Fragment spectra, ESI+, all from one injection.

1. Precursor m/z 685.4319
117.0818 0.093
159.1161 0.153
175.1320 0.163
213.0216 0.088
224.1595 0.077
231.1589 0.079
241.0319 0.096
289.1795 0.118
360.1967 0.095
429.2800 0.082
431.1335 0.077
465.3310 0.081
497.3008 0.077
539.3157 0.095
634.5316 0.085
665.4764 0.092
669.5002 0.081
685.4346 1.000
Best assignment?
The ion is C42H63NaO4P+. Another ion of the same compound would help confirm this. It comes off at 529 s.

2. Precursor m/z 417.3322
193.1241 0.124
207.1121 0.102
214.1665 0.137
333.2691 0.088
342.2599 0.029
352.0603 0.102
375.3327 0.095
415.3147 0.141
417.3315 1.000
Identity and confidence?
Ranked ion formulas (unconfirmed): C22H45N2O5+ (score 0.39, explains 80%). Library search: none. It comes off at 528 s.

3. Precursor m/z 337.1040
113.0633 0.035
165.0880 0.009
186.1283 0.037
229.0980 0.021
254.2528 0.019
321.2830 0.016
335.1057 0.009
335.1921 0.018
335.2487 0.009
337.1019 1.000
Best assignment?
The ion is C18H18NaO5+. Another ion of the same compound would help confirm this. It comes off at 566 s.

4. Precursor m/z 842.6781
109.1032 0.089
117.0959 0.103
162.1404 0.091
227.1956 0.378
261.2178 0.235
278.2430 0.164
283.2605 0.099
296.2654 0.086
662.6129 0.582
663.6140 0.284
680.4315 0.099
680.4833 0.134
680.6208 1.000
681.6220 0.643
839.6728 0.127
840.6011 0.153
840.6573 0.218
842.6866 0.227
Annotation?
Ion formula probably C48H92NO10+. A better scan would help confirm this. It comes off at 556 s.
Peaks: 681.6220 C46H81O3+; 680.6208 C42H82NO5+; 662.6129 C42H80NO4+; 283.2605 C18H35O2+

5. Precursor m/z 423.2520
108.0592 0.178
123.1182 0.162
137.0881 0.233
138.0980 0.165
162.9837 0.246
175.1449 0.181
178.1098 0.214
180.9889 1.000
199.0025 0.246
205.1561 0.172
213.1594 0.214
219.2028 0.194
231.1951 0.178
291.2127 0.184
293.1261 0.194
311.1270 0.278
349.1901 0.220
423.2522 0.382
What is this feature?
Ion formula probably C20H40O7P+. A better scan would help confirm this. It comes off at 548 s.

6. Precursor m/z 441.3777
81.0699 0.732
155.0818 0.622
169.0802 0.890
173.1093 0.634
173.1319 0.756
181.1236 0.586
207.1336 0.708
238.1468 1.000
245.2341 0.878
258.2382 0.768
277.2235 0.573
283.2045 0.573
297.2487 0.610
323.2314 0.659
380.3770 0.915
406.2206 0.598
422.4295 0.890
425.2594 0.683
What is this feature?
No formula scored well. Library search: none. It comes off at 538 s.

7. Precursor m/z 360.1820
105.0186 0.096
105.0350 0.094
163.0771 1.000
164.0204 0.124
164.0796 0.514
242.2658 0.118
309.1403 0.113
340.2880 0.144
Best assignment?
The ion is C20H26NO5+. A better scan would help confirm this. It comes off at 538 s.

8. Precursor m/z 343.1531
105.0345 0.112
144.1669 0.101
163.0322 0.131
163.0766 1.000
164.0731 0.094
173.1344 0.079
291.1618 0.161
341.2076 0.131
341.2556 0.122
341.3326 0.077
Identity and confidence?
[M+H]+ of C20H22O5; best candidate, uncertain: Di(propylene glycol) dibenzoate, CC(COCC(C)OC(=O)c1ccccc1)OC(=O)c1ccccc1. Likely class: Benzene and substituted derivatives. A better scan would help confirm this. It comes off at 554 s.
Ranked candidates for C20H22O5 [M+H]+: Di(propylene glycol) dibenzoate, CC(COCC(C)OC(=O)c1ccccc1)OC(=O)c1ccccc1, p=57%; 2-(2-benzoyloxypropoxy)propyl benzoate, CC(COC(=O)c1ccccc1)OCC(C)OC(=O)c1ccccc1, p=10%; 3-(3-benzoyloxypropoxy)propyl benzoate, O=C(OCCCOCCCOC(=O)c1ccccc1)c1ccccc1, p=9%; 2-(1-benzoyloxypropan-2-yloxy)propyl benzoate, CC(COC(=O)c1ccccc1)OC(C)COC(=O)c1ccccc1, p=8%; not listed, p=16%
Peaks: 173.1344 C13H17+; 163.0766 C10H11O2+; 105.0345 C7H5O+

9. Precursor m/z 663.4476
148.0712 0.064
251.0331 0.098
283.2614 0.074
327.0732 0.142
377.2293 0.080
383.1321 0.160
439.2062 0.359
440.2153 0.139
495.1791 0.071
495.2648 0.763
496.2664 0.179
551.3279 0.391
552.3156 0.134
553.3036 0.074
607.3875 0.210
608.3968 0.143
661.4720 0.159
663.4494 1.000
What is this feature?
Ion C42H64O4P+, likely [M+H]+ of C42H63O4P; structure open. It comes off at 527 s.
Ranked candidates for C42H63O4P [M+H]+: Tris(2,4-di-tert-butylphenyl)phosphate, CC(C)(C)c1ccc(OP(=O)(Oc2ccc(C(C)(C)C)cc2C(C)(C)C)Oc2ccc(C(C)(C)C)cc2C(C)(C)C)c(C(C)(C)C)c1, p=21%; not listed, p=79%
Peaks: 663.4494 precursor; 607.3875 C38H56O4P+ (C4H8 lost); 551.3279 C34H48O4P+; 495.2648 C30H40O4P+; 439.2062 C26H32O4P+

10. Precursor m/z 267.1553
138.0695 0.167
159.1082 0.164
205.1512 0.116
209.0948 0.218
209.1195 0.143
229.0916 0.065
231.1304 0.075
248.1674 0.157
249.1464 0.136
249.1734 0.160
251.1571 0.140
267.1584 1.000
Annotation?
Ion formula probably C13H24NaO4+. A better scan would help confirm this. It comes off at 545 s.

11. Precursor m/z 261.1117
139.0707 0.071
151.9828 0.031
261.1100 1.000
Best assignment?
Ion formula probably C13H18NaO4+. Another ion of the same compound would help confirm this. It comes off at 556 s.

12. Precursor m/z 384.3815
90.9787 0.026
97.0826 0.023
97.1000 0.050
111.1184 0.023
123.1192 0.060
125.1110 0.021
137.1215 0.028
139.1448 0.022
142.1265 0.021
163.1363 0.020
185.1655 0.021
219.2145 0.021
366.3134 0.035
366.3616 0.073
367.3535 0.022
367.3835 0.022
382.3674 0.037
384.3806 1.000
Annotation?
Ion formula probably C24H50NO2+. It comes off at 536 s.

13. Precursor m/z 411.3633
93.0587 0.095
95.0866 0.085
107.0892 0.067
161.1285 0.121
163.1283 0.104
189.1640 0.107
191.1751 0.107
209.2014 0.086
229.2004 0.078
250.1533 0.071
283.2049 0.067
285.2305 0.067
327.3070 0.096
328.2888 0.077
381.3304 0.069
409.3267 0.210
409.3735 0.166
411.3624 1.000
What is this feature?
Ion formula probably C29H47O+. A better scan would help confirm this. It comes off at 550 s.

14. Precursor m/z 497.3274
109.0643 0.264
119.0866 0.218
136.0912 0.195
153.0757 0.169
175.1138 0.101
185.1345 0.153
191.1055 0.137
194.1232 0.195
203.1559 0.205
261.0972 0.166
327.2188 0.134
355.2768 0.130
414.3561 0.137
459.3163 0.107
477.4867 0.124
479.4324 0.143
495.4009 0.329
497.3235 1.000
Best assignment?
Ion formula probably C29H46NaO5+. Another ion of the same compound would help confirm this. It comes off at 526 s.

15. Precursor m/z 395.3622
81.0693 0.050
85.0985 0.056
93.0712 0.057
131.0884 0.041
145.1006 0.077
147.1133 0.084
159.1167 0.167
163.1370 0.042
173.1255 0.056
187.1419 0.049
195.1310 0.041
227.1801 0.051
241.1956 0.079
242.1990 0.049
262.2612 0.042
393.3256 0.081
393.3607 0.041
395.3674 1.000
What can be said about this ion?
Ion formula probably C29H47+. A better scan would help confirm this. It comes off at 546 s.

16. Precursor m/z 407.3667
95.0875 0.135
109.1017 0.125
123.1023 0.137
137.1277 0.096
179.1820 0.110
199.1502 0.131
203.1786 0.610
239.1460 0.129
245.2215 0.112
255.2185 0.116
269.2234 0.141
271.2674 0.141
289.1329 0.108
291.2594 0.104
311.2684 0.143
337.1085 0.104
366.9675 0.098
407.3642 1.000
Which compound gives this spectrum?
Ion formula probably C30H47+. A better scan would help confirm this. It comes off at 536 s.

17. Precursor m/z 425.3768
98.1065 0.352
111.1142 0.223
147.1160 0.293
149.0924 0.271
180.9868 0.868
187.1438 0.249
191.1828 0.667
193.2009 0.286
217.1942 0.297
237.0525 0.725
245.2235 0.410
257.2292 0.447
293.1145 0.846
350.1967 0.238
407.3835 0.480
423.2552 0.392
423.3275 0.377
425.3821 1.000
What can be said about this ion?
Ion formula probably C30H49O+. A better scan would help confirm this. Some main peaks are unassigned, so the spectrum may be mixed. It comes off at 542 s.

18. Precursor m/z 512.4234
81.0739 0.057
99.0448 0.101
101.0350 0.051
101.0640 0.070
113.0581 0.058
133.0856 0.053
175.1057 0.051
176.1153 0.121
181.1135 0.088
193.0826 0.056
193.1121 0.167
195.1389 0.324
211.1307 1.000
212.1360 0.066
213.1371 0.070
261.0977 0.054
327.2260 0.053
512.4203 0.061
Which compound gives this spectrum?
Ion formula probably C30H58NO5+. Another ion of the same compound would help confirm this. It comes off at 528 s.
Peaks: 211.1307 C12H19O3+; 195.1389 C12H19O2+; 113.0581 C6H9O2+; 99.0448 C5H7O2+

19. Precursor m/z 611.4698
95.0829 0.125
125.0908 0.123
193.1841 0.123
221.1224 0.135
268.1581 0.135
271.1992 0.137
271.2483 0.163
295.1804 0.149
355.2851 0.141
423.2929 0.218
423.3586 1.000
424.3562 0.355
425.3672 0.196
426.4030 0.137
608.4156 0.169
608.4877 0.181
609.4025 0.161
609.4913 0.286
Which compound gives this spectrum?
Ion formula probably C39H63O5+. A better scan would help confirm this. Some main peaks are unassigned, so the spectrum may be mixed. It comes off at 526 s.

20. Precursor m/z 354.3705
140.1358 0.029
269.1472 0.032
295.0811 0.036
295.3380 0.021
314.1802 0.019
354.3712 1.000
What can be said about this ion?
Ion formula probably C23H48NO+. A better scan would help confirm this. It comes off at 552 s.

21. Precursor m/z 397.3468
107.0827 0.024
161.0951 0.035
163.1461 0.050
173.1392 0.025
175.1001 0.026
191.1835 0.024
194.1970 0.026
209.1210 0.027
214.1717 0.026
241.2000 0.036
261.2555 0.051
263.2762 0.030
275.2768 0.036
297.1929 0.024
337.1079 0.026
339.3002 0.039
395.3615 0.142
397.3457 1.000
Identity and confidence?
Ion formula probably C28H45O+. A better scan would help confirm this. It comes off at 564 s.

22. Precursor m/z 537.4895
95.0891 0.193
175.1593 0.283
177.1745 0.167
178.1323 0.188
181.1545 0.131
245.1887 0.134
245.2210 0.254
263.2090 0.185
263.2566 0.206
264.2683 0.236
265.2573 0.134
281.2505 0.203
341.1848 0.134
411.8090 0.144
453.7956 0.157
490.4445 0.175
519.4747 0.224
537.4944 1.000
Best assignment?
Ion formula probably C34H65O4+. This spectrum alone may not be enough to confirm it. Some main peaks are unassigned, so the spectrum may be mixed. It comes off at 568 s.

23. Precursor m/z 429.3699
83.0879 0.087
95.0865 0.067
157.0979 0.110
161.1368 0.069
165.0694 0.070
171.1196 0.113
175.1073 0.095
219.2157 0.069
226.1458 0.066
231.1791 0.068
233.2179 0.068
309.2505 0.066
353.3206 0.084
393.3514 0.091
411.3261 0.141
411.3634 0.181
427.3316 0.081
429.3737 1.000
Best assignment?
Ion formula probably C29H49O2+. It comes off at 532 s.

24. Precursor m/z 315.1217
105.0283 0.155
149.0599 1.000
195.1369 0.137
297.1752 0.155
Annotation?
Likely Diethylene glycol dibenzoate, O=C(OCCOCCOC(=O)c1ccccc1)c1ccccc1 (C18H18O5, [M+H]+). A better scan would help confirm this. It comes off at 544 s.
Ranked candidates for C18H18O5 [M+H]+: Diethylene glycol dibenzoate, O=C(OCCOCCOC(=O)c1ccccc1)c1ccccc1, p=73%; not listed, p=27%
Peaks: 149.0599 C9H9O2+ (piece *CCOC(=O)c1ccccc1)

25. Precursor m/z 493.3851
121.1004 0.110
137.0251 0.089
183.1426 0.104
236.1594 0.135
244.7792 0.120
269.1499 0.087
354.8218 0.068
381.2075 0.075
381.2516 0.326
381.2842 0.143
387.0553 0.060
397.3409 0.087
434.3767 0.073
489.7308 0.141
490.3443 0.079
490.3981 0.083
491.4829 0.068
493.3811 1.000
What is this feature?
Ion formula probably C28H54NaO5+. A better scan would help confirm this. It comes off at 570 s.

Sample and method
Sample origin: Homo sapiens
Mass spectrometer: maXis
Study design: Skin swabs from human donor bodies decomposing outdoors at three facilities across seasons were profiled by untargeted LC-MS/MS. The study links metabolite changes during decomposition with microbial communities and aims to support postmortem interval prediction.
Extract: 80% methanol
Treatment: decomposition of donor body outdoors
Clinical group: deceased
Method: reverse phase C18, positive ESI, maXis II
Material: skin swab
Study: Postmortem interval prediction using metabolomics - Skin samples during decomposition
